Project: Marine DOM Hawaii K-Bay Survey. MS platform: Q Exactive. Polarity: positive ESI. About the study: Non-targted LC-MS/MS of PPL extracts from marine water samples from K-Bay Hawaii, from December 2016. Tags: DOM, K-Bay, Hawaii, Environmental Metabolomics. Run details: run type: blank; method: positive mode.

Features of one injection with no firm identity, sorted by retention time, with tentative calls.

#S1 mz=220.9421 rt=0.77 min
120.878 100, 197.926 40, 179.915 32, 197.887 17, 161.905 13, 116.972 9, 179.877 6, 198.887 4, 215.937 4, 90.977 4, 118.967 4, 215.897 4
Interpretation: Likely inorganic or metal-containing ion.

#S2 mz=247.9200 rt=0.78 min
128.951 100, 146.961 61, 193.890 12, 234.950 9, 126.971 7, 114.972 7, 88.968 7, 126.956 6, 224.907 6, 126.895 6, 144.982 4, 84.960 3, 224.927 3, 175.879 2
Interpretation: Likely inorganic or metal-containing ion.

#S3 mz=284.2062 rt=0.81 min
239.148 100 = C10H23O6+, 89.060 80 = C4H9O2+, 133.086 59 = C6H13O3+, 102.128 19, 130.159 16, 260.931 9, 84.960 8, 240.154 8, 134.090 7, 177.112 7, 242.930 7, 151.096 5 = C6H15O4+, 200.954 5, 90.063 4
Interpretation: Tentatively 3,6,9,12,15-Pentaoxaheptadecan-1-ol, CCOCCOCCOCCOCCOCCO (C12H26O6, [M+NH4]+). Likely class: Organooxygen compounds.
Structure candidates for C12H26O6 [M+NH4]+, most likely first: 3,6,9,12,15-Pentaoxaheptadecan-1-ol, CCOCCOCCOCCOCCOCCO: 0.53; other: 0.47

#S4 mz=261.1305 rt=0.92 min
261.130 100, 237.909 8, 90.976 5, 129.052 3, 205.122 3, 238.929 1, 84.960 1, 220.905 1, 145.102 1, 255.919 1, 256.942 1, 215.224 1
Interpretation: Likely inorganic or metal-containing ion.

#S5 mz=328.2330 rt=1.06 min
283.175 100 = C12H27O7+, 89.060 94 = C4H9O2+, 133.086 72 = C6H13O3+, 177.112 24 = C8H17O4+, 284.178 22, 263.905 5, 178.115 5, 195.123 4 = C8H19O5+, 134.089 4, 90.063 3, 239.148 3, 187.870 3, 280.069 3
Interpretation: Tentatively CCOCCOCCOCCOCCOCCOCCO (C14H30O7, [M+NH4]+). Likely class: Organooxygen compounds.
Structure candidates for C14H30O7 [M+NH4]+, most likely first: CCOCCOCCOCCOCCOCCOCCO: 0.62; other: 0.38

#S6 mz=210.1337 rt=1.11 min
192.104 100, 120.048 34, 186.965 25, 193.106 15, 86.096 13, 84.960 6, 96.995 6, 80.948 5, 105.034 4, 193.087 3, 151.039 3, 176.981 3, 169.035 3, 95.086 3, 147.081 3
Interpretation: Ion formula probably C8H20NO5+. This ion alone may not settle the call. Much of the strong signal is not assigned to this ion.

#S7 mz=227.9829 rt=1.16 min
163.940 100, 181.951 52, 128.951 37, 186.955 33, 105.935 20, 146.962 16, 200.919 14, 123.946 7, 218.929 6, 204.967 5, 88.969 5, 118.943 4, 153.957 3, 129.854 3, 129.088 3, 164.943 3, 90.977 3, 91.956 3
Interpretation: Likely inorganic or metal-containing ion.

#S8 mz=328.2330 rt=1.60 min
89.060 100 = C4H9O2+, 283.175 97 = C12H27O7+, 133.086 54 = C6H13O3+, 177.112 25 = C8H17O4+, 284.178 17, 263.905 8, 318.895 5, 134.089 4, 221.850 3, 264.273 3, 217.806 3, 198.813 3, 151.968 3, 90.063 3, 152.021 3
Interpretation: Tentatively CCOCCOCCOCCOCCOCCOCCO (C14H30O7, [M+NH4]+).
Structure candidates for C14H30O7 [M+NH4]+, most likely first: CCOCCOCCOCCOCCOCCOCCO: 0.61; other: 0.39

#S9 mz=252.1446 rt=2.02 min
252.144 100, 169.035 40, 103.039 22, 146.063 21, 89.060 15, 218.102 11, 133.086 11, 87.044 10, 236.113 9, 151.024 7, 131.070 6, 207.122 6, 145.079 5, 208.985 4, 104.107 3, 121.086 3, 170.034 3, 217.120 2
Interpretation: Precursor loses CH3NO to 207.122. Low-mass fragments fit 131.070 C6H11O3+, 121.086 C5H13O3+, 104.107 C5H14NO+, 103.039 C4H7O3+, 89.060 C4H9O2+, 87.044 C4H7O2+.

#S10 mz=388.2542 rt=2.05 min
89.060 100 = C4H9O2+ from *CCOCCO, 133.086 68 = C6H13O3+ from *CCOCCOCCO, 371.227 29 = C16H35O9+, 177.112 20 = C8H17O4+ from *CCOCCOCCOCCO, 134.090 5, 340.820 5, 87.044 4 = C4H7O2+, 254.264 3, 372.232 3, 149.080 3, 90.063 3, 153.107 3, 98.097 2, 85.041 2
Interpretation: [M+NH4]+ of C16H34O9, probably Octaethylene glycol, OCCOCCOCCOCCOCCOCCOCCOCCO. Likely class: Organooxygen compounds.
Structure candidates for C16H34O9 [M+NH4]+, most likely first: Octaethylene glycol, OCCOCCOCCOCCOCCOCCOCCOCCO: 0.90; other: 0.10

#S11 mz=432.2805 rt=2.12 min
89.060 100 = C4H9O2+ from *CCOCCO, 133.086 74 = C6H13O3+ from *CCOCCOCCO, 415.254 18 = C18H39O10+, 177.112 11 = C8H17O4+ from *CCOCCOCCOCCO, 402.676 6, 430.240 6, 91.952 5, 389.858 5, 318.219 5, 227.758 5
Interpretation: [M+NH4]+ of C18H38O10, probably Nonaethylene glycol, OCCOCCOCCOCCOCCOCCOCCOCCOCCO.
Structure candidates for C18H38O10 [M+NH4]+, most likely first: Nonaethylene glycol, OCCOCCOCCOCCOCCOCCOCCOCCOCCO: 0.86; other: 0.14

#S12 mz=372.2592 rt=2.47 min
133.086 100 = C6H13O3+, 89.060 93 = C4H9O2+, 327.201 71 = C14H31O8+, 177.112 25 = C8H17O4+, 328.203 19, 372.257 9 = C16H38NO8+ (precursor), 134.090 9, 239.147 4, 283.174 3, 221.139 3, 90.976 3, 87.044 3, 90.063 3, 103.039 3, 205.989 2, 231.835 2, 167.795 2
Interpretation: Likely formula C16H34O8 ([M+NH4]+, ion C16H38NO8+). Likely class: Organooxygen compounds.
Structure candidates for C16H34O8 [M+NH4]+, most likely first: CCOCCOCCOCCOCCOCCOCCOCCO: 0.30; CCC(O)COCCOCCOCCOCCOCCOCCO: 0.05; other: 0.65

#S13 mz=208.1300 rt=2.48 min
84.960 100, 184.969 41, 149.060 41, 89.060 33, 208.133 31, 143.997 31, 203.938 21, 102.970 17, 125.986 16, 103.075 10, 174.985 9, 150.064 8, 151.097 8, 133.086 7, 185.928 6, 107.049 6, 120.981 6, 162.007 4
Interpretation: Low-mass fragments fit 133.086 C6H13O3+, 103.075 C5H11O2+, 89.060 C4H9O2+.

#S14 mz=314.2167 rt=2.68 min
103.039 100 = C4H7O3+, 87.044 89 = C4H7O2+, 89.060 84 = C4H9O2+, 133.086 40 = C6H13O3+, 131.070 36 = C6H11O3+, 297.154 35, 177.112 26, 219.123 26 = C10H19O5+, 175.096 16, 237.133 10 = C10H21O6+, 163.096 10 = C7H15O4+, 269.159 10 = C11H25O7+, 103.075 9 = C5H11O2+, 195.123 9 = C8H19O5+, 147.065 8 = C6H11O4+, 151.096 5 = C6H15O4+, 298.156 5, 279.143 5
Interpretation: Ion formula probably C13H32NO7+.

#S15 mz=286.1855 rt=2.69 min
87.044 100 = C4H7O2+, 219.123 20 = C10H19O5+, 131.070 19 = C6H11O3+, 237.133 8 = C10H21O6+, 88.048 6, 89.060 4, 220.126 3
Interpretation: Likely formula C11H24O7 ([M+NH4]+, ion C11H28NO7+).
Structure candidates for C11H24O7 [M+NH4]+, most likely first: COC(O)COCCOCCOCCOCCO: 0.15; other: 0.85
